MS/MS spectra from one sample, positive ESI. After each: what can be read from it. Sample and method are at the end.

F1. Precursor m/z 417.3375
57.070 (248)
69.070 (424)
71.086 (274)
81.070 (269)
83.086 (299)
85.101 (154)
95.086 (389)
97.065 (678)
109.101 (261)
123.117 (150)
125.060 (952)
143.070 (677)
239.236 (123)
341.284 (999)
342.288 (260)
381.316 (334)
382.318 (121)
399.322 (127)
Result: C27H45O3+; most likely C27H44O3 as [M+H]+. No structure assigned. (p = 0.74). tR 314 s.
Assigned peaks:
381.316 = C27H41O+ loss of 2 H2O
341.284 = C24H37O+ loss of C3H8O2
239.236 = C16H31O+ loss of C11H14O2
143.070 = C7H11O3+
125.060 = C7H9O2+
123.117 = C9H15+
109.101 = C8H13+
97.065 = C6H9O+
95.086 = C7H11+
85.101 = C6H13+
83.086 = C6H11+
81.070 = C6H9+
71.086 = C5H11+
69.070 = C5H9+
57.070 = C4H9+
Possible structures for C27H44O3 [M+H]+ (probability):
Calcitriol, C=C1C(=CC=C2CCCC3(C)C2CCC3C(C)CCCC(C)(C)O)CC(O)CC1O 11%
Paricalcitol, CC(C=CC(C)C(C)(C)O)C1CCC2C(=CC=C3CC(O)CC(O)C3)CCCC21C 5%
C=C1CCC(O)C(O)C1=CC=C1CCCC2(C)C1CCC2C(C)CCCC(C)(C)O 4%
Secalciferol, C=C1CCC(O)CC1=CC=C1CCCC2(C)C1CCC2C(C)CCC(O)C(C)(C)O 3%
none of these 77%

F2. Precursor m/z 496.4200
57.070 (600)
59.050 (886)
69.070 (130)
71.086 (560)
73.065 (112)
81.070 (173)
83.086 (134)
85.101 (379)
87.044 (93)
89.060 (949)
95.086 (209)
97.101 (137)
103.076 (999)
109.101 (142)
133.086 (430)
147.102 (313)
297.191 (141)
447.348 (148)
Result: Best ion formula, uncertain: C26H58NO7+. (p = 0.52). tR 306 s.
Assigned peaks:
297.191 = C13H29O7+ loss of C13H29N
147.102 = C7H15O3+
109.101 = C8H13+
103.076 = C5H11O2+
97.101 = C7H13+
95.086 = C7H11+
87.044 = C4H7O2+
85.101 = C6H13+
83.086 = C6H11+
81.070 = C6H9+
73.065 = C4H9O+
71.086 = C5H11+
69.070 = C5H9+
59.050 = C3H7O+
57.070 = C4H9+
Possible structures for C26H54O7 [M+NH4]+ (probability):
CCCCCCCCCCCCCOCCOCCOCCOCCOCCOCCOC 22%
3,6,9,12,15,18-Hexaoxadotriacontan-1-ol, CCCCCCCCCCCCCCOCCOCCOCCOCCOCCOCCO 4%
none of these 74%

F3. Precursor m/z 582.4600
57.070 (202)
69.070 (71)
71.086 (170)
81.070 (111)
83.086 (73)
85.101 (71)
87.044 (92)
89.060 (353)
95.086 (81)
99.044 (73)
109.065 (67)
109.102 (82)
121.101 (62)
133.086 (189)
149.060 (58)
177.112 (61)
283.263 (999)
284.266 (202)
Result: [M+NH4]+ of C30H60O9; a weak lead is CCCCCCCCCCCCCCCC(=O)OCCOCCOCCOCCOCCOCCOCCO or something close to it. (p = 0.69). tR 312 s.
Assigned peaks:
283.263 = C18H35O2+
177.112 = C8H17O4+
149.060 = C9H9O2+
133.086 = C6H13O3+
109.102 = C8H13+
109.065 = C7H9O+
99.044 = C5H7O2+
95.086 = C7H11+
89.060 = C4H9O2+
87.044 = C4H7O2+
85.101 = C6H13+
83.086 = C6H11+
81.070 = C6H9+
71.086 = C5H11+
69.070 = C5H9+
57.070 = C4H9+
Possible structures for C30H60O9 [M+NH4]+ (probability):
CCCCCCCCCCCCCCCC(=O)OCCOCCOCCOCCOCCOCCOCCO 69%
none of these 31%

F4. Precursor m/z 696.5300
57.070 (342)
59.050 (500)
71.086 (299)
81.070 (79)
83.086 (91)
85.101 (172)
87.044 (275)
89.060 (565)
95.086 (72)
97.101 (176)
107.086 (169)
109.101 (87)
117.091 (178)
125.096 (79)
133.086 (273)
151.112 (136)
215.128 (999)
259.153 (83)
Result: Best ion formula, uncertain: C36H74NO11+. This scan alone may not settle the call. (p = 0.72). tR 305 s.
Assigned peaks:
259.153 = C13H23O5+
215.128 = C11H19O4+
151.112 = C10H15O+
133.086 = C6H13O3+
117.091 = C6H13O2+
109.101 = C8H13+
107.086 = C8H11+
97.101 = C7H13+
95.086 = C7H11+
89.060 = C4H9O2+
87.044 = C4H7O2+
85.101 = C6H13+
83.086 = C6H11+
81.070 = C6H9+
71.086 = C5H11+
59.050 = C3H7O+
57.070 = C4H9+

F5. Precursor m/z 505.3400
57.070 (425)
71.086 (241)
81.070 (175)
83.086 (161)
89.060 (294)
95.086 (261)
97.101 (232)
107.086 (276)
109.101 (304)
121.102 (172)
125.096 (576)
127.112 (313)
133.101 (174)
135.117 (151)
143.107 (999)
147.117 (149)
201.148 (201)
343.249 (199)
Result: By mass alone: 147.117 C11H15+, 143.107 C8H15O2+, 135.117 C10H15+, 133.101 C10H13+, 127.112 C8H15O+, 109.101 C8H13+, 107.086 C8H11+, 97.101 C7H13+, 95.086 C7H11+, 89.060 C4H9O2+, 83.086 C6H11+, 81.070 C6H9+, 71.086 C5H11+, 57.070 C4H9+. Often a marker: 89.060 (polyethylene glycol unit); isomers are possible. tR 313 s.

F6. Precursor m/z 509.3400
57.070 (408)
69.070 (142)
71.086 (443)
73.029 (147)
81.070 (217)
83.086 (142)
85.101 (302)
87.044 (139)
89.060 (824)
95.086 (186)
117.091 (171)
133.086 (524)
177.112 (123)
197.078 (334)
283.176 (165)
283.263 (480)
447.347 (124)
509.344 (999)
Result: By mass alone: 117.091 C6H13O2+, 95.086 C7H11+, 89.060 C4H9O2+, 87.044 C4H7O2+, 85.101 C6H13+, 83.086 C6H11+, 81.070 C6H9+, 73.029 C3H5O2+, 71.086 C5H11+, 69.070 C5H9+, 57.070 C4H9+. Often a marker: 89.060 (polyethylene glycol unit); isomers are possible. tR 309 s.

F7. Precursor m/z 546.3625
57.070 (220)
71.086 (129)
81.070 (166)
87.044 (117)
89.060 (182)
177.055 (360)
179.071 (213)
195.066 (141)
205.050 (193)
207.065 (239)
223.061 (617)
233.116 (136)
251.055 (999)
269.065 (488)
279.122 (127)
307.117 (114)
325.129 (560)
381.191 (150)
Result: C28H52NO9+; most likely C28H48O9 as [M+NH4]+. No structure assigned. (p = 0.85). tR 309 s.
Assigned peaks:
279.122 = C15H19O5+
269.065 = C12H13O7+
251.055 = C12H11O6+
233.116 = C14H17O3+
223.061 = C11H11O5+
207.065 = C11H11O4+
205.050 = C11H9O4+
195.066 = C10H11O4+
179.071 = C10H11O3+
177.055 = C10H9O3+
89.060 = C4H9O2+
87.044 = C4H7O2+
81.070 = C6H9+
71.086 = C5H11+
57.070 = C4H9+

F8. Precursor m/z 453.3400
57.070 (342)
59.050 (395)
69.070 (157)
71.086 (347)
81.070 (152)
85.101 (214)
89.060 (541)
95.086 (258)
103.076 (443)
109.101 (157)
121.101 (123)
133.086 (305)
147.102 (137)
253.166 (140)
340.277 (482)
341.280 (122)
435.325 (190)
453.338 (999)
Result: By mass alone: 147.102 C7H15O3+, 109.101 C8H13+, 95.086 C7H11+, 89.060 C4H9O2+, 85.101 C6H13+, 81.070 C6H9+, 71.086 C5H11+, 69.070 C5H9+, 59.050 C3H7O+, 57.070 C4H9+. Often a marker: 89.060 (polyethylene glycol unit); isomers are possible. tR 306 s.

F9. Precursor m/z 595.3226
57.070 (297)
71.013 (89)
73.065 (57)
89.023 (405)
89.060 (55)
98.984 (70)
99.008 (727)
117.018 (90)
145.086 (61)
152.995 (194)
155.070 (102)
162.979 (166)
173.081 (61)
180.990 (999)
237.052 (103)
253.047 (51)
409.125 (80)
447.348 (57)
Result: Best ion formula, uncertain: C28H52O11P+. (p = 0.65). tR 306 s.
Assigned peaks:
409.125 = C16H26O10P+ loss of C12H26O
253.047 = C8H14O7P+
237.052 = C8H14O6P+
180.990 = C4H6O6P+
173.081 = C8H13O4+
162.979 = C4H4O5P+
155.070 = C8H11O3+
152.995 = C3H6O5P+
145.086 = C7H13O3+
117.018 = C4H5O4+
99.008 = C4H3O3+
98.984 = H4O4P+
89.060 = C4H9O2+
89.023 = C3H5O3+
73.065 = C4H9O+
71.013 = C3H3O2+
57.070 = C4H9+

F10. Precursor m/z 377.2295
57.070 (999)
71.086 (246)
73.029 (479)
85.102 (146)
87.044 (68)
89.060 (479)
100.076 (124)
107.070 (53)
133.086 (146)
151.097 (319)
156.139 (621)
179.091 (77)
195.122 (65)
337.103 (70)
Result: Candidate ion formulas, none certain: C17H33N2O7+, score 0.08. By mass alone: 156.139 C9H18NO+, 107.070 C4H11O3+, 89.060 C4H9O2+, 87.044 C4H7O2+, 85.102 C6H13+, 73.029 C3H5O2+, 71.086 C5H11+, 57.070 C4H9+. Often a marker: 89.060 (polyethylene glycol unit); isomers are possible. tR 309 s.

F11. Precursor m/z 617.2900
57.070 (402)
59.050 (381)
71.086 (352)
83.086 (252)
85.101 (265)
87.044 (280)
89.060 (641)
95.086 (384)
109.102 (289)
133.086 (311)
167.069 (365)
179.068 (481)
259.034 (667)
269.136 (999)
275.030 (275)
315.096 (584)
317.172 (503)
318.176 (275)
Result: By mass alone: 133.086 C6H13O3+, 109.102 C8H13+, 95.086 C7H11+, 89.060 C4H9O2+, 87.044 C4H7O2+, 85.101 C6H13+, 83.086 C6H11+, 71.086 C5H11+, 59.050 C3H7O+, 57.070 C4H9+. Often a marker: 133.086 (polyethylene glycol unit), 89.060 (polyethylene glycol unit); isomers are possible. tR 305 s.

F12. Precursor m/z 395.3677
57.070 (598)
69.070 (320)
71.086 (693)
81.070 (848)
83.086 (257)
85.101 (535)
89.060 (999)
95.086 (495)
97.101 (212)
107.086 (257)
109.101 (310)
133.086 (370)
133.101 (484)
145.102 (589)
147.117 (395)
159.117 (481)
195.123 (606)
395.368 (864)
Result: Best ion formula, uncertain: C29H47+. (p = 0.57). tR 305 s.
Assigned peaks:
395.368 = C29H47+ (precursor)
159.117 = C12H15+
147.117 = C11H15+
145.102 = C11H13+
133.101 = C10H13+
109.101 = C8H13+
107.086 = C8H11+
97.101 = C7H13+
95.086 = C7H11+
85.101 = C6H13+
83.086 = C6H11+
81.070 = C6H9+
71.086 = C5H11+
69.070 = C5H9+
57.070 = C4H9+

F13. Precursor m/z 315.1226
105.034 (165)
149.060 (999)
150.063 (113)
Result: [M+H]+ of C18H18O5, probably Diethylene glycol dibenzoate, O=C(OCCOCCOC(=O)c1ccccc1)c1ccccc1. (p = 0.84). tR 307 s.
Assigned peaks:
149.060 = C9H9O2+ loss of C9H10O3
105.034 = C7H5O+ benzoyl
Possible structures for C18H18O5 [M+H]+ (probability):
Diethylene glycol dibenzoate, O=C(OCCOCCOC(=O)c1ccccc1)c1ccccc1 84%
none of these 16%

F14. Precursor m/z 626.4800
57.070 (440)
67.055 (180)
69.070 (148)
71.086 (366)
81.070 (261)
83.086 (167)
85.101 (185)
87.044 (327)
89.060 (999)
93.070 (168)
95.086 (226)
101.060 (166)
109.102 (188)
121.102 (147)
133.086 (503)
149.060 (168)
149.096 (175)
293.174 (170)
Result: C32H68NO10+; most likely C32H64O10 as [M+NH4]+. No structure assigned. This scan alone may not settle the call. (p = 0.70). tR 307 s.
Assigned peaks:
293.174 = C17H25O4+
149.096 = C10H13O+
149.060 = C9H9O2+
133.086 = C6H13O3+
109.102 = C8H13+
101.060 = C5H9O2+
95.086 = C7H11+
93.070 = C7H9+
89.060 = C4H9O2+
87.044 = C4H7O2+
85.101 = C6H13+
83.086 = C6H11+
81.070 = C6H9+
71.086 = C5H11+
69.070 = C5H9+
67.055 = C5H7+
57.070 = C4H9+
Possible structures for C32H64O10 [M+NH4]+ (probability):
CCCCCCCCCCCCCCCC(=O)OCCOCCOCCOCCOCCOCCOCCOCCO 33%
none of these 67%

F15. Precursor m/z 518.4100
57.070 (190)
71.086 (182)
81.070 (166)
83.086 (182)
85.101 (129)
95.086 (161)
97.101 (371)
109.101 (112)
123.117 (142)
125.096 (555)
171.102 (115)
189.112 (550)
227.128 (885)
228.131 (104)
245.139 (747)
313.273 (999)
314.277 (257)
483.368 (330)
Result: By mass alone: 171.102 C9H15O3+, 123.117 C9H15+, 109.101 C8H13+, 97.101 C7H13+, 95.086 C7H11+, 85.101 C6H13+, 83.086 C6H11+, 81.070 C6H9+, 71.086 C5H11+, 57.070 C4H9+. tR 314 s.

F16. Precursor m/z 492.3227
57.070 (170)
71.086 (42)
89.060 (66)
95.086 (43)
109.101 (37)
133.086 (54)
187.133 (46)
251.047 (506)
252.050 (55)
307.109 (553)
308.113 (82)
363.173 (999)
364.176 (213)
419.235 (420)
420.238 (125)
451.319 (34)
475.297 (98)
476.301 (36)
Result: Tentatively bis(2,4-ditert-butylphenyl) hydrogen phosphate, CC(C)(C)c1ccc(OP(=O)(O)Oc2ccc(C(C)(C)C)cc2C(C)(C)C)c(C(C)(C)C)c1 (C28H43O4P, [M+NH4]+). Class: Organic phosphoric acids and derivatives. (p = 0.62). tR 310 s.
Assigned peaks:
475.297 = C28H44O4P+ loss of NH3
419.235 = C24H36O4P+ loss of C4H11N
363.173 = C20H28O4P+ loss of C8H19N
307.109 = C16H20O4P+ loss of C12H27N
251.047 = C12H12O4P+
95.086 = C7H11+
71.086 = C5H11+
57.070 = C4H9+
Possible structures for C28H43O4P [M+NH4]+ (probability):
bis(2,4-ditert-butylphenyl) hydrogen phosphate, CC(C)(C)c1ccc(OP(=O)(O)Oc2ccc(C(C)(C)C)cc2C(C)(C)C)c(C(C)(C)C)c1 62%
bis(2,6-ditert-butylphenyl) hydrogen phosphate, CC(C)(C)c1cccc(C(C)(C)C)c1OP(=O)(O)Oc1c(C(C)(C)C)cccc1C(C)(C)C 4%
bis(3,5-ditert-butylphenyl) hydrogen phosphate, CC(C)(C)c1cc(OP(=O)(O)Oc2cc(C(C)(C)C)cc(C(C)(C)C)c2)cc(C(C)(C)C)c1 3%
none of these 31%

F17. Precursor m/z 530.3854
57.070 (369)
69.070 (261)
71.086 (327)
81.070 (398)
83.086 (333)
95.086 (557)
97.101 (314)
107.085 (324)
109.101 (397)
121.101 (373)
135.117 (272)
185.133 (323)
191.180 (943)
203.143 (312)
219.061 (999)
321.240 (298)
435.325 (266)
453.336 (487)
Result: C32H52NO5+; most likely C32H48O5 as [M+NH4]+. No structure assigned. Class: Prenol lipids. (p = 0.92). tR 312 s.
Assigned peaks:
453.336 = C30H45O3+ loss of C2H7NO2
435.325 = C30H43O2+ loss of C2H9NO3
203.143 = C14H19O+
191.180 = C14H23+
185.133 = C14H17+
135.117 = C10H15+
109.101 = C8H13+
107.085 = C8H11+
97.101 = C7H13+
95.086 = C7H11+
83.086 = C6H11+
81.070 = C6H9+
71.086 = C5H11+
69.070 = C5H9+
57.070 = C4H9+

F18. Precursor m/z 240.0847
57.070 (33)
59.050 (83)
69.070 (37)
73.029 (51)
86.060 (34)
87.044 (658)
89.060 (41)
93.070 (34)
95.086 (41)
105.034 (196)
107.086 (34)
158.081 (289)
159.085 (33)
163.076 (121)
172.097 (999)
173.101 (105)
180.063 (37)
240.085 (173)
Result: By mass alone: 172.097 C8H14NO3+, 158.081 C7H12NO3+, 87.044 C4H7O2+, 73.029 C3H5O2+, 59.050 C3H7O+. tR 305 s.

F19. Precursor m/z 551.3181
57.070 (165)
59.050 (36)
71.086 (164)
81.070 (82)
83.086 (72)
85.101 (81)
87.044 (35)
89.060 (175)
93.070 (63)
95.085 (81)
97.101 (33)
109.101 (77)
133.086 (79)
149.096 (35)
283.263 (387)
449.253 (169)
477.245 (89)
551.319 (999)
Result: C28H48NaO9+; most likely C28H48O9 as [M+Na]+. No structure assigned. (p = 0.72). tR 309 s.
Assigned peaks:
551.319 = C28H48NaO9+ (precursor)
477.245 = C24H38NaO8+ loss of C4H10O
283.263 = C18H35O2+
149.096 = C10H13O+
133.086 = C6H13O3+
109.101 = C8H13+
97.101 = C7H13+
95.085 = C7H11+
93.070 = C7H9+
89.060 = C4H9O2+
87.044 = C4H7O2+
85.101 = C6H13+
83.086 = C6H11+
81.070 = C6H9+
71.086 = C5H11+
59.050 = C3H7O+
57.070 = C4H9+

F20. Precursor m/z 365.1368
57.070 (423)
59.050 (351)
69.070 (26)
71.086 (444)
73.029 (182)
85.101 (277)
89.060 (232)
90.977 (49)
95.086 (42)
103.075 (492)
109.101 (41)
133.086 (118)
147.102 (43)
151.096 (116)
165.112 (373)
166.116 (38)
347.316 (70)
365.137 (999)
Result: Candidate ion formulas, none certain: C22H21O5+, score 0.29. By mass alone: 133.086 C6H13O3+, 109.101 C8H13+, 95.086 C7H11+, 89.060 C4H9O2+, 85.101 C6H13+, 73.029 C3H5O2+, 71.086 C5H11+, 69.070 C5H9+, 59.050 C3H7O+, 57.070 C4H9+. Often a marker: 133.086 (polyethylene glycol unit), 89.060 (polyethylene glycol unit); isomers are possible. tR 307 s.

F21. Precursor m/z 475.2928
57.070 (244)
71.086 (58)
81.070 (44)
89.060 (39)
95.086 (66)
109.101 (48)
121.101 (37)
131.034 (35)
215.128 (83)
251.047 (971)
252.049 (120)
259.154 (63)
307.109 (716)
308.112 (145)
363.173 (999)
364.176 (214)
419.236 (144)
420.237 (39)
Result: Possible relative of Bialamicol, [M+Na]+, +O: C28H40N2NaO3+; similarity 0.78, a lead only. By mass alone: 95.086 C7H11+, 71.086 C5H11+, 57.070 C4H9+. tR 308 s.

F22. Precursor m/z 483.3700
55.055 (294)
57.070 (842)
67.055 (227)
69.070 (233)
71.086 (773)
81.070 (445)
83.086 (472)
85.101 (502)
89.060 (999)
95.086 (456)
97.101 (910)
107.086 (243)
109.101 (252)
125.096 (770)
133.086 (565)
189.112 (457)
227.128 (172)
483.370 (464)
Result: Candidate ion formulas, none certain: C28H51O6+, score 0.40. By mass alone: 133.086 C6H13O3+, 109.101 C8H13+, 107.086 C8H11+, 97.101 C7H13+, 95.086 C7H11+, 89.060 C4H9O2+, 85.101 C6H13+, 83.086 C6H11+, 81.070 C6H9+, 71.086 C5H11+, 69.070 C5H9+, 67.055 C5H7+, 57.070 C4H9+, 55.055 C4H7+. Often a marker: 133.086 (polyethylene glycol unit), 89.060 (polyethylene glycol unit); isomers are possible. tR 314 s.

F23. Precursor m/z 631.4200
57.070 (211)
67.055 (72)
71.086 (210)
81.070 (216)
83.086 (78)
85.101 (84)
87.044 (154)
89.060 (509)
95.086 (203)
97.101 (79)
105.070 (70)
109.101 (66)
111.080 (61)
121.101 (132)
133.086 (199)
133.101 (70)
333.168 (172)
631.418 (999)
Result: Candidate ion formulas, none certain: C37H59O8+, score 0.69. Top candidate: [M+H]+ of C37H58O8. If C37H59O8+: fragment formulas: 133.101 C10H13+, 111.080 C7H11O+, 109.101 C8H13+, 105.070 C8H9+, 97.101 C7H13+, 95.086 C7H11+, 87.044 C4H7O2+, 85.101 C6H13+, 83.086 C6H11+, 81.070 C6H9+, 71.086 C5H11+, 67.055 C5H7+, 57.070 C4H9+. tR 307 s.

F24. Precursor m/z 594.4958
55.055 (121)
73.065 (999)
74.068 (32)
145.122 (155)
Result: Best ion formula, uncertain: C32H68NO8+. (p = 0.52). tR 309 s.
Assigned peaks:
145.122 = C8H17O2+
73.065 = C4H9O+
55.055 = C4H7+
Possible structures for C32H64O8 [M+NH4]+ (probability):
1,6,11,16,21,26,31,36-octaoxacyclotetracontane, C1CCOCCCCOCCCCOCCCCOCCCCOCCCCOCCCCOCCCCOC1 32%
none of these 68%

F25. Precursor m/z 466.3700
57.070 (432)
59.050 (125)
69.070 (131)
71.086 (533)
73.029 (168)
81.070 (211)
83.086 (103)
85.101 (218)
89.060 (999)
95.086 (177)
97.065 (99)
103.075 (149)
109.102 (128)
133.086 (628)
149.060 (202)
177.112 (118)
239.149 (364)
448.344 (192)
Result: By mass alone: 133.086 C6H13O3+, 109.102 C8H13+, 95.086 C7H11+, 89.060 C4H9O2+, 85.101 C6H13+, 83.086 C6H11+, 81.070 C6H9+, 73.029 C3H5O2+, 71.086 C5H11+, 69.070 C5H9+, 59.050 C3H7O+, 57.070 C4H9+. Often a marker: 133.086 (polyethylene glycol unit), 89.060 (polyethylene glycol unit); isomers are possible. tR 306 s.

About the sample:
Organism: Homo sapiens
Instrument: Q Exactive
Material: oral cavity swab
Time: day 2
Extract: ethanol-water (9:1)
Method: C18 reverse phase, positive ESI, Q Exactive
